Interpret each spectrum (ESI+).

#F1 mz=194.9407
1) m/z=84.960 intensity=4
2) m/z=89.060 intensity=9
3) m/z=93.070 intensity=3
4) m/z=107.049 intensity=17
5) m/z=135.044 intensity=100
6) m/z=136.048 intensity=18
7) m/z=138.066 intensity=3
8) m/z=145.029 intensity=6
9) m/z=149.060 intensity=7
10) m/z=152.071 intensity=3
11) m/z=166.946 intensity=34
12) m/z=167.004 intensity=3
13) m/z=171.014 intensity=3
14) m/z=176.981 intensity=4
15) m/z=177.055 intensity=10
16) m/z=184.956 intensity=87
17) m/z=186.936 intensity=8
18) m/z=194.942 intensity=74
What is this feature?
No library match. Formula: undetermined. Neutral losses: CO to 166.946. It comes off at 3.9 min.

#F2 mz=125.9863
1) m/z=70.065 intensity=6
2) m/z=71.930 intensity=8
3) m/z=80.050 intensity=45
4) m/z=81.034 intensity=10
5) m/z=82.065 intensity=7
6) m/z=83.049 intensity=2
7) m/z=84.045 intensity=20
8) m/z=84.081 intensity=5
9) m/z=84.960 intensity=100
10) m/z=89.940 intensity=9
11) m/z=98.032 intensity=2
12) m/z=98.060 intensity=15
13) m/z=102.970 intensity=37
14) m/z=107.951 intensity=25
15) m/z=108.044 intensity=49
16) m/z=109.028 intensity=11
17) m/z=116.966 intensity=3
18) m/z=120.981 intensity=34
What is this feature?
Likely calcium adduct ion: CaC3H4NO2+. It comes off at 3.9 min.

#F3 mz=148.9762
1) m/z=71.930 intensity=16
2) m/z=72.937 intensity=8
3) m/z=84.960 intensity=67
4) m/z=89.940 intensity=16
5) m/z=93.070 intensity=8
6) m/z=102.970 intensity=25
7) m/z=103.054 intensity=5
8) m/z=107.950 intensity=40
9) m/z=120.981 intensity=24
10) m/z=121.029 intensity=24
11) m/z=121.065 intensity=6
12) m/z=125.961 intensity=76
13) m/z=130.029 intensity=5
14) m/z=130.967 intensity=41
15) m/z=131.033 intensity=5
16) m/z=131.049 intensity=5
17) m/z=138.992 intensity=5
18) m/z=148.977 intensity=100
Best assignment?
Likely iron adduct ion: FeC2H7NO3+. It comes off at 3.9 min.

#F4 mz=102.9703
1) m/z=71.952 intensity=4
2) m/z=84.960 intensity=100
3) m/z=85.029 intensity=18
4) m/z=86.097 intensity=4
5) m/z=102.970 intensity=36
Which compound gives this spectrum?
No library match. Formula: undetermined. Neutral losses: H2O to 84.960. It comes off at 3.8 min.

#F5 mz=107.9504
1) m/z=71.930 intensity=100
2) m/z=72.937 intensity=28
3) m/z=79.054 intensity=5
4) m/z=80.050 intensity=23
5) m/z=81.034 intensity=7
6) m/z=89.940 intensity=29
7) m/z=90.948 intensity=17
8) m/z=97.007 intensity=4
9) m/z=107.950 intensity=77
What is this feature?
Likely iron adduct ion: FeH4O3+. It comes off at 4.0 min.

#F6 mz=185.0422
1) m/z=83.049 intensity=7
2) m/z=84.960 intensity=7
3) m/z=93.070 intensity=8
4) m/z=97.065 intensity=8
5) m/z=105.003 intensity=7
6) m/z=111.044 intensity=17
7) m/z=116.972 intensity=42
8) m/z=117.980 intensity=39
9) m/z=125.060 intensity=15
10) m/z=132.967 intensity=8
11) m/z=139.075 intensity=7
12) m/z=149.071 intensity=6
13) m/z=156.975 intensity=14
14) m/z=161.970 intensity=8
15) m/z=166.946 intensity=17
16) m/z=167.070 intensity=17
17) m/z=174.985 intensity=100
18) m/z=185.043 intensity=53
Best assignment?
Tentative composition C6H10NaO5+. It comes off at 3.9 min.

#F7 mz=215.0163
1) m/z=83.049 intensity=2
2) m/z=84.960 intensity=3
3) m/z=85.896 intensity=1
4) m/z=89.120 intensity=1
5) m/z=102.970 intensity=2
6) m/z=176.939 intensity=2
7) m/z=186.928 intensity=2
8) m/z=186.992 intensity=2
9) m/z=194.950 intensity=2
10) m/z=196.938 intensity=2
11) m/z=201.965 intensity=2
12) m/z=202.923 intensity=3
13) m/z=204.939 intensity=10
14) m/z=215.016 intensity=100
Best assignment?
Reads as inorganic or metal-containing ion. It comes off at 3.8 min.

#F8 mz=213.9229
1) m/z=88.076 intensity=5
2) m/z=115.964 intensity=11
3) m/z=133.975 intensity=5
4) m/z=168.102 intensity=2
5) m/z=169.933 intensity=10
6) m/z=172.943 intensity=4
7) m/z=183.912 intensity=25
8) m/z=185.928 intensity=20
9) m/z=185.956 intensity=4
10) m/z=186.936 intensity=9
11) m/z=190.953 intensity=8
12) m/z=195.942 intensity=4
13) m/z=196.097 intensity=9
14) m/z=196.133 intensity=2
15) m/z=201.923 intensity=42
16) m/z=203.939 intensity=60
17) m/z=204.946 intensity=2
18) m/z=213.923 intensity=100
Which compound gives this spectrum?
Reads as inorganic or metal-containing ion. It comes off at 3.9 min.

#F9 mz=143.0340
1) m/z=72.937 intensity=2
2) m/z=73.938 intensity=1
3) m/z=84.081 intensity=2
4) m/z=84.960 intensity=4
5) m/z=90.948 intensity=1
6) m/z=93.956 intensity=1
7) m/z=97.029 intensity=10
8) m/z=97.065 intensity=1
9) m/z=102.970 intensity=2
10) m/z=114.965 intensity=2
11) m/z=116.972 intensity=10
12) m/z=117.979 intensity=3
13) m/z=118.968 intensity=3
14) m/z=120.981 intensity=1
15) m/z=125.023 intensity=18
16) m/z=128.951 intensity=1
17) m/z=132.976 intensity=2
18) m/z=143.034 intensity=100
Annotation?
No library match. Formula: undetermined. Neutral losses: H2O to 125.023, CH2O2 to 97.029. Small ions: 125.023 C6H5O3+, 97.029 C5H5O2+. It comes off at 4.1 min.

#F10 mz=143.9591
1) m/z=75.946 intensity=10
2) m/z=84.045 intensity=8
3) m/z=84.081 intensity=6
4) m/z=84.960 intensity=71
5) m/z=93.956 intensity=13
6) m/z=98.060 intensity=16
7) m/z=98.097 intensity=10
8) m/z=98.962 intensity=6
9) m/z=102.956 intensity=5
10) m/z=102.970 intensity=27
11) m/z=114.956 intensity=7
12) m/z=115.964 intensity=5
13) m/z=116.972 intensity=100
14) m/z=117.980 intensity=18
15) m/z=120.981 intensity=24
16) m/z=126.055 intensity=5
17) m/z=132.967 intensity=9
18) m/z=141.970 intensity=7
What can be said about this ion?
Reads as inorganic or metal-containing ion. It comes off at 4.1 min.

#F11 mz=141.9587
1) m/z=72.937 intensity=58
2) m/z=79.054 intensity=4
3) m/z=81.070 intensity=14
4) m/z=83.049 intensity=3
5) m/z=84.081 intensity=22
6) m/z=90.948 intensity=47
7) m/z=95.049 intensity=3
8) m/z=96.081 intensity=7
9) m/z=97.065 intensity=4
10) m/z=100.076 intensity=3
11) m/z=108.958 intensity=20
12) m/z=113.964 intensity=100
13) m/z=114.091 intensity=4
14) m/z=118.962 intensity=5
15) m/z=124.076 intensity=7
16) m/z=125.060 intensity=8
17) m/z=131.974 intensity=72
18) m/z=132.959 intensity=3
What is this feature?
Reads as inorganic or metal-containing ion. It comes off at 4.0 min.

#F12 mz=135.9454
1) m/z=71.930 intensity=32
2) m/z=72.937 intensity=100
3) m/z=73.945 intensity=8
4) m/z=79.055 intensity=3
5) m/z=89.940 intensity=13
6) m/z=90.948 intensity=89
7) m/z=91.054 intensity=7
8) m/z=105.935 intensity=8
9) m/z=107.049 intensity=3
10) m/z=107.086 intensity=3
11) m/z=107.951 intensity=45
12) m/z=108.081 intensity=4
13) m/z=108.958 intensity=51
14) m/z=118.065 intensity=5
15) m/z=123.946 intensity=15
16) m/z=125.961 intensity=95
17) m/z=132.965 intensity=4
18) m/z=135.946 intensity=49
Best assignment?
Reads as inorganic or metal-containing ion. It comes off at 3.8 min.

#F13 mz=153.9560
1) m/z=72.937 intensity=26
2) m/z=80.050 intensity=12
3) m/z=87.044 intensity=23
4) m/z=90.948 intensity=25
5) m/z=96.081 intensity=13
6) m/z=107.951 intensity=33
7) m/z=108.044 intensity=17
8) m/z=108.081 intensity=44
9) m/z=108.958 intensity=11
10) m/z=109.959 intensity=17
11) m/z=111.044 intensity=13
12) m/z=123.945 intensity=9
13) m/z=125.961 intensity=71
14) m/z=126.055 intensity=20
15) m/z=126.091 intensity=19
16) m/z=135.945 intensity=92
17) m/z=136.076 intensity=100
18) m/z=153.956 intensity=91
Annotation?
Likely iron adduct ion: FeCH6O5+. It comes off at 3.9 min.

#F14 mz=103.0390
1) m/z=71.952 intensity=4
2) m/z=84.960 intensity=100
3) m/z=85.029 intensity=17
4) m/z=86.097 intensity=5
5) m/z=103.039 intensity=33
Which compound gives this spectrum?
C4H7O3+; most likely C4H6O3 as [M+H]+. No structure assigned. Much of the strong signal is not assigned to this ion. It comes off at 4.1 min.

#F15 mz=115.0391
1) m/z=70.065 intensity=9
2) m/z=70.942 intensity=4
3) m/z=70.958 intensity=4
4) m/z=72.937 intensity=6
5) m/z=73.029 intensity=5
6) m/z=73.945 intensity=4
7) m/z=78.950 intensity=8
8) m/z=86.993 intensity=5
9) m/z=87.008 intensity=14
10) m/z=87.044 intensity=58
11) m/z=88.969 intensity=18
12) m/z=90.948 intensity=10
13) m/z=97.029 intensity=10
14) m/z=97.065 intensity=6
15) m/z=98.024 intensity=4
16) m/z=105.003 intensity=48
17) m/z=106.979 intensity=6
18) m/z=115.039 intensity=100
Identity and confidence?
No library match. Formula: undetermined. Neutral losses: H2O to 97.029, CO to 87.044, C2H4 to 87.008. Small ions: 97.029 C5H5O2+, 87.044 C4H7O2+, 87.008 C3H3O3+, 73.029 C3H5O2+. It comes off at 3.8 min.

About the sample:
Acquired on: Q Exactive
This injection: run type: blank; method: Scherzo column, positive ESI, Q Exactive
Project: Tomato Endophyte Positive Mode
